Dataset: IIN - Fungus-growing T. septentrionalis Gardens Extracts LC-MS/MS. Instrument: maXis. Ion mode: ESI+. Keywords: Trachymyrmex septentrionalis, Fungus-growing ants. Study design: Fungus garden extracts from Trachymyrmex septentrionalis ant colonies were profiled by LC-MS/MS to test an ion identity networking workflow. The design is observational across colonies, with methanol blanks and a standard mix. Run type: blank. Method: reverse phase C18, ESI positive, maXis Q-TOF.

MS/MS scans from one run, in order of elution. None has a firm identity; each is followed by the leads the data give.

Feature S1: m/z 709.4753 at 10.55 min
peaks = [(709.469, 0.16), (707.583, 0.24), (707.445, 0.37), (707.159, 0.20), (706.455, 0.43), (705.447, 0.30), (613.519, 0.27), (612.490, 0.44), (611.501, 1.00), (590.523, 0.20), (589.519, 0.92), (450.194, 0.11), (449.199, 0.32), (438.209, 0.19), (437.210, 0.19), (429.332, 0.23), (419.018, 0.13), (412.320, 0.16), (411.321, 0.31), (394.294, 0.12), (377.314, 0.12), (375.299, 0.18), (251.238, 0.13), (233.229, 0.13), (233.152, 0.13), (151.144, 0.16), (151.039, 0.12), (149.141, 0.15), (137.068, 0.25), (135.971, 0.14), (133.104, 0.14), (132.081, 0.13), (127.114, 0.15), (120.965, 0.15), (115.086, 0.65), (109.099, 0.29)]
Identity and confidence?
A weak lead: PA 35:2, C38H71O8P, [M+Na]+.

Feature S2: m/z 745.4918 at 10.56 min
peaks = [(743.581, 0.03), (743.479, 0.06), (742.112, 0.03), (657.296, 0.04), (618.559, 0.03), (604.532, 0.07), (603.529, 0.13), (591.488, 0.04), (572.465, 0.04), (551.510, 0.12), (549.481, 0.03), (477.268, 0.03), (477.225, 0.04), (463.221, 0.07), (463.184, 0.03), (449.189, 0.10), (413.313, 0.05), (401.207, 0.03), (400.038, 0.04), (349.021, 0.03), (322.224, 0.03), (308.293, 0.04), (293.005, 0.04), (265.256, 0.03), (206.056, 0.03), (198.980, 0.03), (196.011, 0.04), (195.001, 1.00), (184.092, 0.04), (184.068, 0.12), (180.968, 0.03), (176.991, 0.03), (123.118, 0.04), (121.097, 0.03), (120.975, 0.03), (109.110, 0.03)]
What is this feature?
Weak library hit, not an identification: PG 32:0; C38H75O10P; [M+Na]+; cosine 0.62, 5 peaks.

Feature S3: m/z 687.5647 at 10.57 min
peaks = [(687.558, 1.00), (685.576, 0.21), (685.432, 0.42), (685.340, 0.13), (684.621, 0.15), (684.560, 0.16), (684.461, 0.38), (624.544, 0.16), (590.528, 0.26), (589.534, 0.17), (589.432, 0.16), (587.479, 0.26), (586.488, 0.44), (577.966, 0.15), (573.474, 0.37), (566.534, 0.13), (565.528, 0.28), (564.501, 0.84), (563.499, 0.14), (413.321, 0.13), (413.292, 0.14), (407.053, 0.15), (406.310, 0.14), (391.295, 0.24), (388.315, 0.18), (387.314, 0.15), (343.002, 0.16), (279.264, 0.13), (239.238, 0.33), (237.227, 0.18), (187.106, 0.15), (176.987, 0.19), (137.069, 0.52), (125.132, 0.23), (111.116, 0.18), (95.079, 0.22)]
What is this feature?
Small ions: 125.132 C9H17+, 111.116 C8H15+.

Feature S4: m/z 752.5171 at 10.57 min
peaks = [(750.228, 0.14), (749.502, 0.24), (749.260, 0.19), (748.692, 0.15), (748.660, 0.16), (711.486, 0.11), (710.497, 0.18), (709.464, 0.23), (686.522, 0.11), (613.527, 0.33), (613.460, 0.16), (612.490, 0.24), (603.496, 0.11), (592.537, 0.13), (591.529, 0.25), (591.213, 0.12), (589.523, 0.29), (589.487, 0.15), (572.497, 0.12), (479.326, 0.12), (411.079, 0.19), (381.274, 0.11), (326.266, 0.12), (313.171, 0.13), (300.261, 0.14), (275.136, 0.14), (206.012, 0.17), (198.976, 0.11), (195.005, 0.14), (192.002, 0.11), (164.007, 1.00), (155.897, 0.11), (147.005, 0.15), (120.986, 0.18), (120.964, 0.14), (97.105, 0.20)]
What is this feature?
Ion formula probably C40H76NNaO8P+.

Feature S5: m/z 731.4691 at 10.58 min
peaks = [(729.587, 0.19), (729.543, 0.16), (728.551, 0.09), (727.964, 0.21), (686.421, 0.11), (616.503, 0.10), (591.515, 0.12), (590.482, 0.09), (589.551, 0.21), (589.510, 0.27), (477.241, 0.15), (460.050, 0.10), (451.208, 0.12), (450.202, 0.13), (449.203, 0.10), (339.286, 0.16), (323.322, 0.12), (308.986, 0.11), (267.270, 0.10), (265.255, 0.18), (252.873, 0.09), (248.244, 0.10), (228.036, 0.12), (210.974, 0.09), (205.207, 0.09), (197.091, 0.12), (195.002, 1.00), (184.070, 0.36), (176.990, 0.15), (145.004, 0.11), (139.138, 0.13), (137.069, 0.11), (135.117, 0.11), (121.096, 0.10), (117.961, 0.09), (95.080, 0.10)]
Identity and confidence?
Small ions: 135.117 C10H15+, 121.096 C4H13N2O2+.

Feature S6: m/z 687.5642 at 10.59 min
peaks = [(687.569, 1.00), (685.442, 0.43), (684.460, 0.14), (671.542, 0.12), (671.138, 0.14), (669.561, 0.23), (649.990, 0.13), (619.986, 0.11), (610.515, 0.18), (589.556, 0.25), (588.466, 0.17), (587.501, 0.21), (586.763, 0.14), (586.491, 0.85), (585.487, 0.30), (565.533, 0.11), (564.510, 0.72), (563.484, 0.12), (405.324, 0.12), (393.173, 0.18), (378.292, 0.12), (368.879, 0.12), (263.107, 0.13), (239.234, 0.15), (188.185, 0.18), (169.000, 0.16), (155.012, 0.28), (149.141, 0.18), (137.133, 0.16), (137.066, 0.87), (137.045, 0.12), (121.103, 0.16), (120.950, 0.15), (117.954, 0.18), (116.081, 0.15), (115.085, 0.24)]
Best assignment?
Small ions: 137.133 C10H17+, 116.081 C4H10N3O+.

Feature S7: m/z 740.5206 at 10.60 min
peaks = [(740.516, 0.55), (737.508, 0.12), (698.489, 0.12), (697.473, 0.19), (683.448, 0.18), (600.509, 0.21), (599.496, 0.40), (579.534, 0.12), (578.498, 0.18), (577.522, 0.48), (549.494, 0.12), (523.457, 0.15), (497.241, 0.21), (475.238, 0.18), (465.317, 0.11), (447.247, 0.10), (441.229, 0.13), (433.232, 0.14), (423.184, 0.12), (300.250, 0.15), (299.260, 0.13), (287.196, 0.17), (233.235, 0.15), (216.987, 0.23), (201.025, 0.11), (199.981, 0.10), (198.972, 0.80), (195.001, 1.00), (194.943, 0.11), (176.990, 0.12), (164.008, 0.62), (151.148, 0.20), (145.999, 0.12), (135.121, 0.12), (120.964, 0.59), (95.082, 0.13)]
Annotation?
Ion formula probably C39H76NNaO8P+.

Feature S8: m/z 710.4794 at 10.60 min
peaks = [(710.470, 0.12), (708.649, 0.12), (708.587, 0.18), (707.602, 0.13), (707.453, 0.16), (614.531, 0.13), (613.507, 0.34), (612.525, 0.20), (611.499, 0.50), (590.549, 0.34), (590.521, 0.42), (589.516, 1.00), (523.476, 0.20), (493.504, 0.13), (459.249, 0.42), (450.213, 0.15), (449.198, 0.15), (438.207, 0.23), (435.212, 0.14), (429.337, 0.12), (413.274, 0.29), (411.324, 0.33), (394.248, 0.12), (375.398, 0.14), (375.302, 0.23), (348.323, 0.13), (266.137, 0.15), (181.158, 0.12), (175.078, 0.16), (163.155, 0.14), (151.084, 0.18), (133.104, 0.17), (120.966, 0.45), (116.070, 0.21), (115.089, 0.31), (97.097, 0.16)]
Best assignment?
Small ions: 163.155 C6H19N4O+, 116.070 C5H10NO2+.

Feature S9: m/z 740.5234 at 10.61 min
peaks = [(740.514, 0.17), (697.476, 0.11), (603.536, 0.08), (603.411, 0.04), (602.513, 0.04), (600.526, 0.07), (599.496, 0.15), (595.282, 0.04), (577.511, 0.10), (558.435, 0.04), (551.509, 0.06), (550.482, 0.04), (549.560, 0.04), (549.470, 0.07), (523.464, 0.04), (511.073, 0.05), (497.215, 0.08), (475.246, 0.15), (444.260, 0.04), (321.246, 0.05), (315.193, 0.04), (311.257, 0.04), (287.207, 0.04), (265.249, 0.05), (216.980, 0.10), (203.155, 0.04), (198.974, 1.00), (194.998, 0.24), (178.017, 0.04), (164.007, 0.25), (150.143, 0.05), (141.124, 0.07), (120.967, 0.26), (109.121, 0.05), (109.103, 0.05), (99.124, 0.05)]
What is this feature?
Ion formula probably C41H75NO8P+. A better scan would help confirm this.

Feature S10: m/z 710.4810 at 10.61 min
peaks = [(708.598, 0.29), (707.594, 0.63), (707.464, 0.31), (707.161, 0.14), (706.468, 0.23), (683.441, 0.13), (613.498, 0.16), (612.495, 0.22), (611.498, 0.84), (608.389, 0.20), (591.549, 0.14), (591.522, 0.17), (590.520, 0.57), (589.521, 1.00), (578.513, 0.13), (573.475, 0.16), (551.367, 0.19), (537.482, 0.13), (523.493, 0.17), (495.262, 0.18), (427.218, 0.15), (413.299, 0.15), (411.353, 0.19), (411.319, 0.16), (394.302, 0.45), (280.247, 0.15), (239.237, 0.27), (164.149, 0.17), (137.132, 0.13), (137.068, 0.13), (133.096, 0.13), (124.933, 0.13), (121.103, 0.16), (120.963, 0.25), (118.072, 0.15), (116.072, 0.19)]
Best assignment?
Small ions: 133.096 C5H13N2O2+.

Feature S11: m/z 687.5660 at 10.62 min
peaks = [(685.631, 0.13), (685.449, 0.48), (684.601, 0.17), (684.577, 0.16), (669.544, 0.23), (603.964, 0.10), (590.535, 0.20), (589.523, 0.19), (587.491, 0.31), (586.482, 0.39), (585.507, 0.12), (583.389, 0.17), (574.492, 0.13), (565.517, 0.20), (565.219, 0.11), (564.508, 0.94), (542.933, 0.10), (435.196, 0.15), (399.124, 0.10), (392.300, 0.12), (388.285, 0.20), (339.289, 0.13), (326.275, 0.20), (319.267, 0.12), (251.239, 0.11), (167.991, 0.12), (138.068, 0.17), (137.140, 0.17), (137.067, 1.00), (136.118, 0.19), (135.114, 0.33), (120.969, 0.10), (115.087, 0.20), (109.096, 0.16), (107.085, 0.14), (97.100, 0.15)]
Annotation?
Small ions: 115.087 C5H11N2O+, 97.100 C7H13+.

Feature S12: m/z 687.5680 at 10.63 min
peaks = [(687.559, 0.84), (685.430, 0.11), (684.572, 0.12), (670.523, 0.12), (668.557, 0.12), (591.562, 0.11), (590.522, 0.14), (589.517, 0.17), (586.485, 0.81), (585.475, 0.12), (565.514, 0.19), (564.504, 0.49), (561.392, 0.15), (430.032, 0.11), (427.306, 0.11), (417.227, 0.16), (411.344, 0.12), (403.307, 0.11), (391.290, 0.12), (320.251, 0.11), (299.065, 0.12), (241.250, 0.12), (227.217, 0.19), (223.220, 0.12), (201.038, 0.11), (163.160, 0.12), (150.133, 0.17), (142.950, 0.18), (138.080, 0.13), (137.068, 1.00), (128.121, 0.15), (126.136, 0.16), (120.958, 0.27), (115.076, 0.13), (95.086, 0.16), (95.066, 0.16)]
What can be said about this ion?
Small ions: 115.076 C6H11O2+, 95.086 C7H11+.

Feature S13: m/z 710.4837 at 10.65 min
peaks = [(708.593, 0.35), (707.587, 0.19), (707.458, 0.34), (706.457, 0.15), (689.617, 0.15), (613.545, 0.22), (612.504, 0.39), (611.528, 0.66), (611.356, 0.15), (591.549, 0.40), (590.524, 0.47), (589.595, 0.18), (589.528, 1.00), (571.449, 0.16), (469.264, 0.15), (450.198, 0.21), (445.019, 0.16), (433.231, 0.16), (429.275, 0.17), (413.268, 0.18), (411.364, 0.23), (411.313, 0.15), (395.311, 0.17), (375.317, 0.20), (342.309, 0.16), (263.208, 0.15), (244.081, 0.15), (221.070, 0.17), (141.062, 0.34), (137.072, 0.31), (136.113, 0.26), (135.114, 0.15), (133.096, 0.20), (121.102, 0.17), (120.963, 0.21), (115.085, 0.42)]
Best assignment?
Mass differences fit H3PO4 to 612.504. Small ions: 136.113 C9H14N+, 133.096 C5H13N2O2+, 121.102 C9H13+.

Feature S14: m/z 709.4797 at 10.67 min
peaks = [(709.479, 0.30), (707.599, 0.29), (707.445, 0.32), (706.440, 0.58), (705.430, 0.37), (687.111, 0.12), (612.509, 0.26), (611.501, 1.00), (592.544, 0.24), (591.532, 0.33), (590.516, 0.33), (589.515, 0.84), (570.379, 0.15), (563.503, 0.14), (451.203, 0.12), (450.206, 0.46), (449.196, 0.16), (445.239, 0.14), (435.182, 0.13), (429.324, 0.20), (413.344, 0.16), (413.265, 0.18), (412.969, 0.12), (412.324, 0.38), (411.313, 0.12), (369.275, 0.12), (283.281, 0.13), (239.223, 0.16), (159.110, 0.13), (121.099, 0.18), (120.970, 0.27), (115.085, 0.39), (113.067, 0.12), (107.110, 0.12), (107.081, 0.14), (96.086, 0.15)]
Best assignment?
Mass differences fit H3PO4 to 611.501. Small ions: 115.085 C5H11N2O+.

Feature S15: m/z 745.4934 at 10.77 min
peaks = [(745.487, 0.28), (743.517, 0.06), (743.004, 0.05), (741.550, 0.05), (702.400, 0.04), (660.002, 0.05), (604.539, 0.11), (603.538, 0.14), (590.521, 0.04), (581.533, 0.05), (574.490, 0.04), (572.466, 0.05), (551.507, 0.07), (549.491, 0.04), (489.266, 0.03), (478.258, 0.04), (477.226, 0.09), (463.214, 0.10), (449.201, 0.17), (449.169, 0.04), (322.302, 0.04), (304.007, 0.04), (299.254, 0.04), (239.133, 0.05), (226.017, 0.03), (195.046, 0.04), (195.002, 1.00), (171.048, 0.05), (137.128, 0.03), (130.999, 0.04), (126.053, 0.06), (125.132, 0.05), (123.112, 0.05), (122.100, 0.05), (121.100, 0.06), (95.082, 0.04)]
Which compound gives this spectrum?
Ion formula probably C38H75NaO10P+.

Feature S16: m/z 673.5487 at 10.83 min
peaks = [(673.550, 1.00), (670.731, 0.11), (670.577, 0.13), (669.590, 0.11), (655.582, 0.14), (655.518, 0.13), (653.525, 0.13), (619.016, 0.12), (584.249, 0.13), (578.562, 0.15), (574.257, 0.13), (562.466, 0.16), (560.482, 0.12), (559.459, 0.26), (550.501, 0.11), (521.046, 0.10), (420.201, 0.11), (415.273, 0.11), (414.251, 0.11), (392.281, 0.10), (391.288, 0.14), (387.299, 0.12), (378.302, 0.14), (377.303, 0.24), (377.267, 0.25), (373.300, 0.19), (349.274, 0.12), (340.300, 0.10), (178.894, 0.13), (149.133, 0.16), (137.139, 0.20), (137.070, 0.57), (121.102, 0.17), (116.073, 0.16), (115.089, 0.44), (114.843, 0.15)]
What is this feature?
Small ions: 149.133 C11H17+, 121.102 C9H13+.
